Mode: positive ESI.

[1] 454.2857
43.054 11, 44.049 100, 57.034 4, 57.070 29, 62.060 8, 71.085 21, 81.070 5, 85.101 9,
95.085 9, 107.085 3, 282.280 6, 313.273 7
Low-mass fragments fit 95.085 C7H11+, 85.101 C6H13+, 81.070 C6H9+, 71.085 C5H11+, 62.060 C2H8NO+, 57.070 C4H9+, 44.049 C2H6N+, 43.054 C3H7+. Formula: undetermined. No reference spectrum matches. Observed at 419 s.

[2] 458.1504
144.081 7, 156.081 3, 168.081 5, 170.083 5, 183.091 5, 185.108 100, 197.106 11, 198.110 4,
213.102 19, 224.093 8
Low-mass fragments fit 144.081 C10H10N+. Formula: undetermined. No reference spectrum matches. Observed at 424 s.

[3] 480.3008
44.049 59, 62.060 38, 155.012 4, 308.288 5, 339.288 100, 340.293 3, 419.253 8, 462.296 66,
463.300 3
Low-mass fragments fit 62.060 C2H8NO+, 44.049 C2H6N+. Formula: undetermined. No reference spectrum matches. Observed at 432 s.

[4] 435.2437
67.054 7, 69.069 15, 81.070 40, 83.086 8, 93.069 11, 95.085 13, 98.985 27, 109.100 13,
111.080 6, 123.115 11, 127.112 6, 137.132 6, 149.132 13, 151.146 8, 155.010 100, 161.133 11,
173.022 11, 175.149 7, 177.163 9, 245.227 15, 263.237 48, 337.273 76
Low-mass fragments fit 161.133 C12H17+, 149.132 C11H17+, 137.132 C10H17+, 127.112 C8H15O+, 109.100 C8H13+, 95.085 C7H11+, 93.069 C7H9+, 83.086 C6H11+, 81.070 C6H9+, 69.069 C5H9+, 67.054 C5H7+. Formula: undetermined. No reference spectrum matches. Observed at 434 s.

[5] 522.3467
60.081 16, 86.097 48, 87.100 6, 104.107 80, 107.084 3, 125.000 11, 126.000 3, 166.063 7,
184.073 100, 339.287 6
Low-mass fragments fit 104.107 C5H14NO+, 86.097 C5H12N+, 60.081 C3H10N+. Often a marker: 104.107 (choline); isomers are possible. Formula: undetermined. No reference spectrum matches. Observed at 435 s.

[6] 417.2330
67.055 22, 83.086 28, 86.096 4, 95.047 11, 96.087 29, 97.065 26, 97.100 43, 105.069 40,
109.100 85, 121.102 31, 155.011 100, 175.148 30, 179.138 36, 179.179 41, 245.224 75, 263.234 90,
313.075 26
Low-mass fragments fit 109.100 C8H13+, 105.069 C8H9+, 97.065 C6H9O+, 83.086 C6H11+, 67.055 C5H7+. Formula: undetermined. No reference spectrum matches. Observed at 436 s.

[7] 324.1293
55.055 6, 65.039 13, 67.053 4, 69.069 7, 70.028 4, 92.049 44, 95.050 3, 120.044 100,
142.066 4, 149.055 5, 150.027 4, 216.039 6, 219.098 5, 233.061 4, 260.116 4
Low-mass fragments fit 92.049 C6H6N+, 65.039 C5H5+, 55.055 C4H7+. Formula: undetermined. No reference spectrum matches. Observed at 446 s.

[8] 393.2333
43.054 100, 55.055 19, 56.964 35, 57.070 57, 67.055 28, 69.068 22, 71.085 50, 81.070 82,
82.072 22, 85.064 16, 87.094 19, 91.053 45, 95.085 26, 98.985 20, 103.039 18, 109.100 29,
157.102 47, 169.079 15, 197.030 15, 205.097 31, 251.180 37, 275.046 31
Low-mass fragments fit 157.102 C12H13+, 109.100 C8H13+, 103.039 C4H7O3+, 95.085 C7H11+, 81.070 C6H9+, 71.085 C5H11+, 57.070 C4H9+, 55.055 C4H7+, 43.054 C3H7+. Formula: undetermined. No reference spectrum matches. Observed at 448 s.

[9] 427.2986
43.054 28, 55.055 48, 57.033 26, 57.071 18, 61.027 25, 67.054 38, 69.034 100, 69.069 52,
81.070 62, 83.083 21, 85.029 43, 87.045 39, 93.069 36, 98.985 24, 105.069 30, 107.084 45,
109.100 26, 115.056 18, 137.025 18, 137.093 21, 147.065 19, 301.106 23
Low-mass fragments fit 93.069 C7H9+, 87.045 C4H7O2+, 85.029 C4H5O2+, 81.070 C6H9+, 69.069 C5H9+, 67.054 C5H7+, 61.027 C2H5O2+, 57.071 C4H9+, 57.033 C3H5O+, 55.055 C4H7+, 43.054 C3H7+. Formula: undetermined. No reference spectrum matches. Observed at 450 s.

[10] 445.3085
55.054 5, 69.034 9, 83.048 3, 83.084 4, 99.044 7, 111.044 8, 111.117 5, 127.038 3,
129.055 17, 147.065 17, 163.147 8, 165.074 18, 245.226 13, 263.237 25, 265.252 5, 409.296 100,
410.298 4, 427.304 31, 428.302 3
Low-mass fragments fit 129.055 C6H9O3+, 111.117 C8H15+, 99.044 C5H7O2+, 55.054 C4H7+. Formula: undetermined. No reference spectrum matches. Observed at 450 s.

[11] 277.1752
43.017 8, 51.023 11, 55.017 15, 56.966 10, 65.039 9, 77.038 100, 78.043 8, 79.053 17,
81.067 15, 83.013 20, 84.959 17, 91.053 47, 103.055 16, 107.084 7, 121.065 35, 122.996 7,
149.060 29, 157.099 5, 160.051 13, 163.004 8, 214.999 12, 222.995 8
Low-mass fragments fit 103.055 C8H7+, 77.038 C6H5+, 65.039 C5H5+, 55.017 C3H3O+, 51.023 C4H3+, 43.017 C2H3O+. Tentative formulas, best first: C12H25N2O5+ 0.26. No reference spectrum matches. Observed at 451 s.

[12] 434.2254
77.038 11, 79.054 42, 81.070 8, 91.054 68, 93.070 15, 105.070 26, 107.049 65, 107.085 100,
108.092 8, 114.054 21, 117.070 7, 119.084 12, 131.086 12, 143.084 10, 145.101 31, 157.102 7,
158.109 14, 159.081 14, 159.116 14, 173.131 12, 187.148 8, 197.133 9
Low-mass fragments fit 159.116 C12H15+, 157.102 C12H13+, 145.101 C11H13+, 131.086 C10H11+, 117.070 C9H9+, 114.054 C5H8NO2+, 107.085 C8H11+, 105.070 C8H9+, 93.070 C7H9+, 91.054 C7H7+, 81.070 C6H9+, 79.054 C6H7+, 77.038 C6H5+. Often a marker: 91.054 (benzyl or tropylium); isomers are possible. Formula: undetermined. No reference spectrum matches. Observed at 452 s.

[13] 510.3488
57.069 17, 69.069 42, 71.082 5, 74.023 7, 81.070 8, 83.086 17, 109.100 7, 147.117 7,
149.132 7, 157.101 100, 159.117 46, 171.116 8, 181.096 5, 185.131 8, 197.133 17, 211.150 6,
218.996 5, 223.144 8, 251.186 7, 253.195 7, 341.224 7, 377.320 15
Low-mass fragments fit 171.116 C13H15+, 159.117 C12H15+, 157.101 C12H13+, 149.132 C11H17+, 147.117 C11H15+, 83.086 C6H11+, 81.070 C6H9+, 74.023 C2H4NO2+, 69.069 C5H9+, 57.069 C4H9+. Formula: undetermined. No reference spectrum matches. Observed at 454 s.

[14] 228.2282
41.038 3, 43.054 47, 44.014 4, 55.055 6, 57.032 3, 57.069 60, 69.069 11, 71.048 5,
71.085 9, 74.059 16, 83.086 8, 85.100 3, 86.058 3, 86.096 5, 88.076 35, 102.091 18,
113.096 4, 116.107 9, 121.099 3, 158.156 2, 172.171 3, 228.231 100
Formula: undetermined. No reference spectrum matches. Observed at 457 s.

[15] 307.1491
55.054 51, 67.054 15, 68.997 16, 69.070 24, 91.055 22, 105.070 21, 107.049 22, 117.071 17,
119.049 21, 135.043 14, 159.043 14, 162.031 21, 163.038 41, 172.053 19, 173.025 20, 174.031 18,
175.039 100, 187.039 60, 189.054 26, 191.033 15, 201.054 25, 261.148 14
Low-mass fragments fit 117.071 C9H9+, 105.070 C8H9+, 91.055 C7H7+, 69.070 C5H9+, 67.054 C5H7+, 55.054 C4H7+. Often a marker: 91.055 (benzyl or tropylium); isomers are possible. Formula: undetermined. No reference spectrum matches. Observed at 461 s.

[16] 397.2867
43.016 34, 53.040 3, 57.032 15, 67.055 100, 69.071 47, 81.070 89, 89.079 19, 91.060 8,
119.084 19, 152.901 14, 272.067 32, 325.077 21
Low-mass fragments fit 81.070 C6H9+, 57.032 C3H5O+. Formula: undetermined. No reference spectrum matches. Observed at 464 s.

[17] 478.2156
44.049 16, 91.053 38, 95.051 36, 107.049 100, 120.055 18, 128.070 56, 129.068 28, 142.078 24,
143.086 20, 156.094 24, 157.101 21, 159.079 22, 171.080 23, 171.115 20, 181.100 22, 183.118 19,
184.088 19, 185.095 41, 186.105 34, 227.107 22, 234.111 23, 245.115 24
Low-mass fragments fit 157.101 C12H13+, 143.086 C11H11+, 120.055 C6H6N3+, 44.049 C2H6N+. Formula: undetermined. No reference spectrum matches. Observed at 467 s.

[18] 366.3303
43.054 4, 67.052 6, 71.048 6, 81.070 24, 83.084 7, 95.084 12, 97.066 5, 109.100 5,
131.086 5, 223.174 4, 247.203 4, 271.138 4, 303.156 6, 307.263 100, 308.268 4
Low-mass fragments fit 131.086 C10H11+, 81.070 C6H9+. Formula: undetermined. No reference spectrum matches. Observed at 469 s.

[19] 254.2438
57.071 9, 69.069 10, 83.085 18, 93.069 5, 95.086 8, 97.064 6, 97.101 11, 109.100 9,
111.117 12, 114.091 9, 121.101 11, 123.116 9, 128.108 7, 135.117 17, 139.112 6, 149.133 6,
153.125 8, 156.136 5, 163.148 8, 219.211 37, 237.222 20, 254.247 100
Formula: undetermined. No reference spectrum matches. Observed at 472 s.

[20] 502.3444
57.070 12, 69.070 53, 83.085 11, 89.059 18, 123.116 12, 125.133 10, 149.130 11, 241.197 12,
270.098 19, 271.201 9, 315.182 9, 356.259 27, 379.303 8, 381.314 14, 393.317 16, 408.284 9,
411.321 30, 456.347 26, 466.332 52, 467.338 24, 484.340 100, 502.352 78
Low-mass fragments fit 125.133 C9H17+, 89.059 C4H9O2+, 83.085 C6H11+, 69.070 C5H9+, 57.070 C4H9+. Often a marker: 89.059 (polyethylene glycol unit); isomers are possible. Formula: undetermined. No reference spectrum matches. Observed at 474 s.

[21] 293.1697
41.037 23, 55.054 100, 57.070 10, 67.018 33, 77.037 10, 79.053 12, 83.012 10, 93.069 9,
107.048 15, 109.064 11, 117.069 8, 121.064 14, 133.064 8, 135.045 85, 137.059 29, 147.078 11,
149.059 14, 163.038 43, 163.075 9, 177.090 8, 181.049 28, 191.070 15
Low-mass fragments fit 117.069 C9H9+, 93.069 C7H9+, 83.012 C4H3O2+, 79.053 C6H7+, 57.070 C4H9+, 55.054 C4H7+. Formula: undetermined. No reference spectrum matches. Observed at 475 s.

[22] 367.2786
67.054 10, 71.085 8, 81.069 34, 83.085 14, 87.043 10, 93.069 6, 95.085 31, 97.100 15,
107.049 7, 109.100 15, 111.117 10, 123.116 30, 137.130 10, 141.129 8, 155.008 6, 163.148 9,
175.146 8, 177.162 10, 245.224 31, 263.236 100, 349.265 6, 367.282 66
Low-mass fragments fit 163.148 C12H19+, 123.116 C9H15+, 111.117 C8H15+, 97.100 C7H13+, 93.069 C7H9+, 83.085 C6H11+, 81.069 C6H9+, 71.085 C5H11+, 67.054 C5H7+. Formula: undetermined. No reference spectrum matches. Observed at 477 s.

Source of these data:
Organism or sample type: Penicillium atrosanguineum
Mass spectrometer: 6545 Q-TOF LC/MS
Preparation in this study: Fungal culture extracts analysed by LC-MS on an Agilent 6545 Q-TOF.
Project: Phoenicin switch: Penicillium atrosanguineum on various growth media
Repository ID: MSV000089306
